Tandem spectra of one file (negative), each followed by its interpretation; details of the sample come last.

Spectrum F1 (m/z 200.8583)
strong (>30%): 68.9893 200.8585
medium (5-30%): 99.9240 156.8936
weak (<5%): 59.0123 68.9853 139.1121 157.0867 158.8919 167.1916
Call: Likely inorganic or metal-containing ion. This scan alone may not settle the call. Observed at 15.3 min. Collision energy 21.5.

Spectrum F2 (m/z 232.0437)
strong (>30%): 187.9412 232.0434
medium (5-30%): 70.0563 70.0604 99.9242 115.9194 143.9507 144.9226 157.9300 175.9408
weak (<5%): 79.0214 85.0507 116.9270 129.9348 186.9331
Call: Likely inorganic or metal-containing ion. The spectrum may be mixed. Observed at 15.3 min. Collision energy 21.5.

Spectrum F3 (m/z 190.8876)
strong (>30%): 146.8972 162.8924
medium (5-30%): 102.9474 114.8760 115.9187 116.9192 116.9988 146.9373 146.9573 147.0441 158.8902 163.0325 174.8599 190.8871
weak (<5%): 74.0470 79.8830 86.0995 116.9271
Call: Likely inorganic or metal-containing ion. The spectrum may be mixed. Observed at 15.3 min. Collision energy 21.5.

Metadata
Organism: Solanum lycopersicum
Instrument: Thermo Q Exactive Plus Orbitrap
Sample: strain: Moneymaker; extract: isopropanol/chloroform/methanol lipid extraction; method: C30 reversed phase, negative mode; material: roots; treatment: hypoxia (48 h waterlogging)
Data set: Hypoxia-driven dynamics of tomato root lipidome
